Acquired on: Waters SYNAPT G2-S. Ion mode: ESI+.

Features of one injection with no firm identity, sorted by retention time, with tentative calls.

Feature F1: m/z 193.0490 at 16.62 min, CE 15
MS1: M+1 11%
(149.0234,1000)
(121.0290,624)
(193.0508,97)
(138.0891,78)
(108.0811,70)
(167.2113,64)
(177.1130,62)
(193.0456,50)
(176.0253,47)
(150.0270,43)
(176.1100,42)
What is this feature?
Ion formula probably C10H9O4+. (p = 0.54).
Peak assignments: m/z 121.0290 C7H5O2+ (loss of C3H4O2)

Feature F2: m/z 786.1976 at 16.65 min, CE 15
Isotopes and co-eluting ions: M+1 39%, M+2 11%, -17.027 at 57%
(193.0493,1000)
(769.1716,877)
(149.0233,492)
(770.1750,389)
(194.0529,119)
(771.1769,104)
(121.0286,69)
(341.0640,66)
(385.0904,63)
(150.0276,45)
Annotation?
[M+NH4]+ of C40H32O16; best candidate, uncertain: O=C1OCCOC(=O)c2ccc(cc2)C(=O)OCCOC(=O)c2ccc(cc2)C(=O)OCCOC(=O)c2ccc(cc2)C(=O)OCCOC(=O)c2ccc1cc2. (p = 0.53).
Possible structures for C40H32O16 [M+NH4]+ (probability): O=C1OCCOC(=O)c2ccc(cc2)C(=O)OCCOC(=O)c2ccc(cc2)C(=O)OCCOC(=O)c2ccc(cc2)C(=O)OCCOC(=O)c2ccc1cc2 0.53; not listed 0.47
Peak assignments: m/z 121.0286 C7H5O2+; m/z 385.0904 C20H17O8+

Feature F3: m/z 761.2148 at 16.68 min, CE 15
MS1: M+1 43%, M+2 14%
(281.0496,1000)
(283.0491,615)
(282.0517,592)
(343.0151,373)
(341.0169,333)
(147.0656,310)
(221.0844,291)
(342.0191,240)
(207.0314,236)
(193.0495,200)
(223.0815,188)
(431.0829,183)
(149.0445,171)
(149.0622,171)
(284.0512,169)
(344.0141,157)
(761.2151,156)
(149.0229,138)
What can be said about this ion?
Reads as siloxane background ion. (p = 0.95)

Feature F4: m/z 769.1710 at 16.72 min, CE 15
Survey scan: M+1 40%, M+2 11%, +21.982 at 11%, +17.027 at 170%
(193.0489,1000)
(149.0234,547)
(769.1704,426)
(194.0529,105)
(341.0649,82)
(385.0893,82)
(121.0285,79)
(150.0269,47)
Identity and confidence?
[M+H]+ of C40H32O16; best candidate, uncertain: O=C1OCCOC(=O)c2ccc(cc2)C(=O)OCCOC(=O)c2ccc(cc2)C(=O)OCCOC(=O)c2ccc(cc2)C(=O)OCCOC(=O)c2ccc1cc2. (p = 0.54).
Possible structures for C40H32O16 [M+H]+ (probability): O=C1OCCOC(=O)c2ccc(cc2)C(=O)OCCOC(=O)c2ccc(cc2)C(=O)OCCOC(=O)c2ccc(cc2)C(=O)OCCOC(=O)c2ccc1cc2 0.54; not listed 0.46
Peak assignments: m/z 121.0285 C7H5O2+; m/z 341.0649 C18H13O7+; m/z 769.1704 C40H33O16+ (precursor)

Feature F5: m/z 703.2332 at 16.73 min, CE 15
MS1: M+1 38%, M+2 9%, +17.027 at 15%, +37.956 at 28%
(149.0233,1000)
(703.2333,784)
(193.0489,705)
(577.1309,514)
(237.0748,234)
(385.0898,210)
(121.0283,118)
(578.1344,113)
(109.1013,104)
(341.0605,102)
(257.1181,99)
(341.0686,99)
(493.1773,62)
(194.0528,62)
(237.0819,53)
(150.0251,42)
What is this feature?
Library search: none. Formula: undetermined. By mass alone: 109.1013 C8H13+.

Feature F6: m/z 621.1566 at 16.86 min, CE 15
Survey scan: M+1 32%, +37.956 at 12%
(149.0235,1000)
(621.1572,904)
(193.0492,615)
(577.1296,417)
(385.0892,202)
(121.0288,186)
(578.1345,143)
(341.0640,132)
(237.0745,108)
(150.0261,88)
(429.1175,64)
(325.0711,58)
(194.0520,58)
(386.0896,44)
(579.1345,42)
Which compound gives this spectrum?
[M+H]+ of C32H28O13; best candidate, uncertain: O=C1OCCOCCOC(=O)c2ccc(cc2)C(=O)OCCOC(=O)c2ccc(cc2)C(=O)OCCOC(=O)c2ccc1cc2. (p = 0.57).
Possible structures for C32H28O13 [M+H]+ (probability): O=C1OCCOCCOC(=O)c2ccc(cc2)C(=O)OCCOC(=O)c2ccc(cc2)C(=O)OCCOC(=O)c2ccc1cc2 0.57; not listed 0.43
Peak assignments: m/z 121.0288 C7H5O2+; m/z 325.0711 C18H13O6+; m/z 429.1175 C22H21O9+; m/z 621.1572 C32H29O13+ (precursor)

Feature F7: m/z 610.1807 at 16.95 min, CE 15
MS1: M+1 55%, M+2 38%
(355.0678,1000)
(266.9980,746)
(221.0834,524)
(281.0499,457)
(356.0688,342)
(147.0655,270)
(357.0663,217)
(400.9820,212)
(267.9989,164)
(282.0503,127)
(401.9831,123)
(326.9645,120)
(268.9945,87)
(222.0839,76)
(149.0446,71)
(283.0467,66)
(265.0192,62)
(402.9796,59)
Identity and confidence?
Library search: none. Formula: undetermined. By mass alone: 149.0446 C5H9O5+, 147.0655 C6H11O4+.

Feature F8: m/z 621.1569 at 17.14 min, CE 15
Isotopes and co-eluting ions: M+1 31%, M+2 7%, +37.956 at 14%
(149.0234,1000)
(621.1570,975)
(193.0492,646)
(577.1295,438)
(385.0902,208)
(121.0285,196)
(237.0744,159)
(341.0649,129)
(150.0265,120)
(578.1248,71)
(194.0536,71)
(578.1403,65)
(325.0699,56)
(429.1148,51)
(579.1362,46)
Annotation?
[M+H]+ of C32H28O13; best candidate, uncertain: O=C1OCCOCCOC(=O)c2ccc(cc2)C(=O)OCCOC(=O)c2ccc(cc2)C(=O)OCCOC(=O)c2ccc1cc2. (p = 0.57).
Possible structures for C32H28O13 [M+H]+ (probability): O=C1OCCOCCOC(=O)c2ccc(cc2)C(=O)OCCOC(=O)c2ccc(cc2)C(=O)OCCOC(=O)c2ccc1cc2 0.57; not listed 0.43
Peak assignments: m/z 121.0285 C7H5O2+; m/z 325.0699 C18H13O6+; m/z 341.0649 C18H13O7+; m/z 621.1570 C32H29O13+ (precursor)

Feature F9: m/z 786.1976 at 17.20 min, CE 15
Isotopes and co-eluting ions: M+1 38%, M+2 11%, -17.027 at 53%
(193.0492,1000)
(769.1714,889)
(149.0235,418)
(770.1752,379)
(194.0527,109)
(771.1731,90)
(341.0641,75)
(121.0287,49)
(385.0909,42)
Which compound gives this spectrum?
[M+NH4]+ of C40H32O16; best candidate, uncertain: O=C1OCCOC(=O)c2ccc(cc2)C(=O)OCCOC(=O)c2ccc(cc2)C(=O)OCCOC(=O)c2ccc(cc2)C(=O)OCCOC(=O)c2ccc1cc2. (p = 0.53).
Possible structures for C40H32O16 [M+NH4]+ (probability): O=C1OCCOC(=O)c2ccc(cc2)C(=O)OCCOC(=O)c2ccc(cc2)C(=O)OCCOC(=O)c2ccc(cc2)C(=O)OCCOC(=O)c2ccc1cc2 0.53; not listed 0.47
Peak assignments: m/z 121.0287 C7H5O2+; m/z 385.0909 C20H17O8+

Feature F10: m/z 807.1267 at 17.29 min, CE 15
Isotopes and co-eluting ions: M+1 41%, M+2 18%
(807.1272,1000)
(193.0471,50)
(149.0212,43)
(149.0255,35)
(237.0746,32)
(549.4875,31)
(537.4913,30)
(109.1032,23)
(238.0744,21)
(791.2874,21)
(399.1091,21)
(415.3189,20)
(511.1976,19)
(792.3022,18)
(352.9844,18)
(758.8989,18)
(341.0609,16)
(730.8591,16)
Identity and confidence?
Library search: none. Formula: undetermined.

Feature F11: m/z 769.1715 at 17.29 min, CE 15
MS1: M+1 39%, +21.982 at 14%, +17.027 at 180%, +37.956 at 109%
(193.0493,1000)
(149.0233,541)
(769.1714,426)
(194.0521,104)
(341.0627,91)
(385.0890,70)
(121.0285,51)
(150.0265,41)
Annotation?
[M+H]+ of C40H32O16; best candidate, uncertain: O=C1OCCOC(=O)c2ccc(cc2)C(=O)OCCOC(=O)c2ccc(cc2)C(=O)OCCOC(=O)c2ccc(cc2)C(=O)OCCOC(=O)c2ccc1cc2. (p = 0.54).
Possible structures for C40H32O16 [M+H]+ (probability): O=C1OCCOC(=O)c2ccc(cc2)C(=O)OCCOC(=O)c2ccc(cc2)C(=O)OCCOC(=O)c2ccc(cc2)C(=O)OCCOC(=O)c2ccc1cc2 0.54; not listed 0.46
Peak assignments: m/z 121.0285 C7H5O2+; m/z 769.1714 C40H33O16+ (precursor)

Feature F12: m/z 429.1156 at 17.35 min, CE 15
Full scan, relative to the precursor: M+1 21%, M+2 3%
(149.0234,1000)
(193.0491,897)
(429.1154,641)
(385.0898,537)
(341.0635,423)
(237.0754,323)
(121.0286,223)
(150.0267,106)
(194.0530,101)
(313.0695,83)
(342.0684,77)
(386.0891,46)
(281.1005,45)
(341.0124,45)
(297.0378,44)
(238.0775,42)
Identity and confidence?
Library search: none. Formula: undetermined.

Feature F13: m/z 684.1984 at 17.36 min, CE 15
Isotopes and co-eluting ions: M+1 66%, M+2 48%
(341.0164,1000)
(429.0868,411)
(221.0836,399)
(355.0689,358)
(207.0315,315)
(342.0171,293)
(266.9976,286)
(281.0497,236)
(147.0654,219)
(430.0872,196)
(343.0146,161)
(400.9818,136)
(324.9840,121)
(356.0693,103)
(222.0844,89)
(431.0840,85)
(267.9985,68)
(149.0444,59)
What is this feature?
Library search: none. Formula: undetermined. By mass alone: 149.0444 C5H9O5+, 147.0654 C6H11O4+.

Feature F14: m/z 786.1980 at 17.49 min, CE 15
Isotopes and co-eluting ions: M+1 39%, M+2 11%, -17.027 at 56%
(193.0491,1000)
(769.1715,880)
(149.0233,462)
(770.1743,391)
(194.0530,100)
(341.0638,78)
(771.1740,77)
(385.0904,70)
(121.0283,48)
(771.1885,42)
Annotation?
Ion formula probably C40H36NO16+. (p = 0.84).
Peak assignments: m/z 121.0283 C7H5O2+; m/z 385.0904 C20H17O8+

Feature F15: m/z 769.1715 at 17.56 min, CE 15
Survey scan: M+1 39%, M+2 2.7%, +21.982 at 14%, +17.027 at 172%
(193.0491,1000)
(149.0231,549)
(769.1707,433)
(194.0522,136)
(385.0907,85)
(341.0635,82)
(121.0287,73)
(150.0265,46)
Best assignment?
[M+H]+ of C40H32O16; best candidate, uncertain: O=C1OCCOC(=O)c2ccc(cc2)C(=O)OCCOC(=O)c2ccc(cc2)C(=O)OCCOC(=O)c2ccc(cc2)C(=O)OCCOC(=O)c2ccc1cc2. (p = 0.54).
Possible structures for C40H32O16 [M+H]+ (probability): O=C1OCCOC(=O)c2ccc(cc2)C(=O)OCCOC(=O)c2ccc(cc2)C(=O)OCCOC(=O)c2ccc(cc2)C(=O)OCCOC(=O)c2ccc1cc2 0.54; not listed 0.46
Peak assignments: m/z 121.0287 C7H5O2+; m/z 385.0907 C20H17O8+; m/z 769.1707 C40H33O16+ (precursor)

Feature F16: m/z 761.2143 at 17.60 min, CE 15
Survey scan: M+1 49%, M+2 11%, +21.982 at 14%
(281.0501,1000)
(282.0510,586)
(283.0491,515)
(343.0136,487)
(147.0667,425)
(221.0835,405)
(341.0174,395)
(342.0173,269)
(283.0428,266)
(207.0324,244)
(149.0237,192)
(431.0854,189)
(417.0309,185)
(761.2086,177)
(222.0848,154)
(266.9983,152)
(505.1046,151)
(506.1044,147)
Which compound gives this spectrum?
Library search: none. Formula: undetermined. By mass alone: 147.0667 C7H7N4+.

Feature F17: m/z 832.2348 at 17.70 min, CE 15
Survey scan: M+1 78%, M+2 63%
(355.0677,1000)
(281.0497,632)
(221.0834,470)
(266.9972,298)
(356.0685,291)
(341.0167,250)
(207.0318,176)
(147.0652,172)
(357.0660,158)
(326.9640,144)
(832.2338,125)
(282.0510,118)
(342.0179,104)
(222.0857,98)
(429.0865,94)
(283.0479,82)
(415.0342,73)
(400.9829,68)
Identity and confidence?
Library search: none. Formula: undetermined. By mass alone: 147.0652 C6H11O4+.

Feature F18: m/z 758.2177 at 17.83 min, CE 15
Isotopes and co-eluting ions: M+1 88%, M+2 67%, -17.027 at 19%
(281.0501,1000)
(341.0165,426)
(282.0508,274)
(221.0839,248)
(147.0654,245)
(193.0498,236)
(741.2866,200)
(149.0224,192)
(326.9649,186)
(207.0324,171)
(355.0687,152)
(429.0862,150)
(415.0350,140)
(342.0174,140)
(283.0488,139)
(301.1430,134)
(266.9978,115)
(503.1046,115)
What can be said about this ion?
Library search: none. Formula: undetermined. By mass alone: 147.0654 C6H11O4+.

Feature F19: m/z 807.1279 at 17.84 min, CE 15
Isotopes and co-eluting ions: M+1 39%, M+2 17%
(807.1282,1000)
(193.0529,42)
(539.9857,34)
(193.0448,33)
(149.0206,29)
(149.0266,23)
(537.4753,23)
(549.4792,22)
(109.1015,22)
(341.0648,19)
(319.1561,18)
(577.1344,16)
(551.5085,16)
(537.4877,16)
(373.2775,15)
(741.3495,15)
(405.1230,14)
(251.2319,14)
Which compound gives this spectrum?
Ion formula probably C40H32KO16+. Another ion of the same compound would help confirm this.

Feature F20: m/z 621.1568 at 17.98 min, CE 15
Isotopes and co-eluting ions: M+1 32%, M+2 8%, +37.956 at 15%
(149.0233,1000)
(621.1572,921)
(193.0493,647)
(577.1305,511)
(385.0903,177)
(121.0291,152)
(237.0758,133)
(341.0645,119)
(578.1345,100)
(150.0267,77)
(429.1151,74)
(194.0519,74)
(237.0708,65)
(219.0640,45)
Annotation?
[M+H]+ of C32H28O13; best candidate, uncertain: O=C1OCCOCCOC(=O)c2ccc(cc2)C(=O)OCCOC(=O)c2ccc(cc2)C(=O)OCCOC(=O)c2ccc1cc2. (p = 0.57).
Possible structures for C32H28O13 [M+H]+ (probability): O=C1OCCOCCOC(=O)c2ccc(cc2)C(=O)OCCOC(=O)c2ccc(cc2)C(=O)OCCOC(=O)c2ccc1cc2 0.57; not listed 0.43
Peak assignments: m/z 121.0291 C7H5O2+; m/z 237.0758 C12H13O5+; m/z 341.0645 C18H13O7+; m/z 621.1572 C32H29O13+ (precursor)

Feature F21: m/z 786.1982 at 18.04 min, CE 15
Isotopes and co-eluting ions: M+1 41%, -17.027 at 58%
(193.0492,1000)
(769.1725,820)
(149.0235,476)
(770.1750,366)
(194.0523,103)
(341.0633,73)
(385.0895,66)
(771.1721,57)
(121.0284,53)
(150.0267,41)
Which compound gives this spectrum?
[M+NH4]+ of C40H32O16; best candidate, uncertain: O=C1OCCOC(=O)c2ccc(cc2)C(=O)OCCOC(=O)c2ccc(cc2)C(=O)OCCOC(=O)c2ccc(cc2)C(=O)OCCOC(=O)c2ccc1cc2. (p = 0.53).
Possible structures for C40H32O16 [M+NH4]+ (probability): O=C1OCCOC(=O)c2ccc(cc2)C(=O)OCCOC(=O)c2ccc(cc2)C(=O)OCCOC(=O)c2ccc(cc2)C(=O)OCCOC(=O)c2ccc1cc2 0.53; not listed 0.47
Peak assignments: m/z 121.0284 C7H5O2+

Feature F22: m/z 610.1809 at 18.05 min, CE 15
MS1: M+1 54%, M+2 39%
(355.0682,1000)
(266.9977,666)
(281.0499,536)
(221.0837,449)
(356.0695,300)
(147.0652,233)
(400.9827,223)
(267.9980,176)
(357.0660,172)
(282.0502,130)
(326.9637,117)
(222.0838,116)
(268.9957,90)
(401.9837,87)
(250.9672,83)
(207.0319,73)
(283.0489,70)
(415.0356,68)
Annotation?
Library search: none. Formula: undetermined. By mass alone: 147.0652 C6H11O4+.

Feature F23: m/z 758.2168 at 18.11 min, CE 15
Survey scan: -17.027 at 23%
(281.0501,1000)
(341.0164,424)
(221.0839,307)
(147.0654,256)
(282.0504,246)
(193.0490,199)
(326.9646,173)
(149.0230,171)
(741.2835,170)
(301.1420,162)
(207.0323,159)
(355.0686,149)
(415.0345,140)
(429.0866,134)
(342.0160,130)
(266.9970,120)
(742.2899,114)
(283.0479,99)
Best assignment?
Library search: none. Formula: undetermined. By mass alone: 147.0654 C6H11O4+.

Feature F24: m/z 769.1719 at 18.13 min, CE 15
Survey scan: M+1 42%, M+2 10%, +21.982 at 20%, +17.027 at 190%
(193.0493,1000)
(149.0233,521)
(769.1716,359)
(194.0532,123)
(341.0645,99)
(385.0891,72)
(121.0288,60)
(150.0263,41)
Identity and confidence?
[M+H]+ of C40H32O16; best candidate, uncertain: O=C1OCCOC(=O)c2ccc(cc2)C(=O)OCCOC(=O)c2ccc(cc2)C(=O)OCCOC(=O)c2ccc(cc2)C(=O)OCCOC(=O)c2ccc1cc2. (p = 0.54).
Possible structures for C40H32O16 [M+H]+ (probability): O=C1OCCOC(=O)c2ccc(cc2)C(=O)OCCOC(=O)c2ccc(cc2)C(=O)OCCOC(=O)c2ccc(cc2)C(=O)OCCOC(=O)c2ccc1cc2 0.54; not listed 0.46
Peak assignments: m/z 121.0288 C7H5O2+; m/z 341.0645 C18H13O7+; m/z 769.1716 C40H33O16+ (precursor)

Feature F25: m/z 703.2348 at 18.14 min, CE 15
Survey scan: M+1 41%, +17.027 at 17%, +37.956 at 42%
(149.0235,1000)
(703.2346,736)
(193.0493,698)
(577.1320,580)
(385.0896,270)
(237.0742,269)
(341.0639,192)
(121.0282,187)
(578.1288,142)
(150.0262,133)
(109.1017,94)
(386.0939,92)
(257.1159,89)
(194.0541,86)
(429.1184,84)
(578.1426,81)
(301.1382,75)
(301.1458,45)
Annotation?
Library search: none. Formula: undetermined. By mass alone: 109.1017 C8H13+.
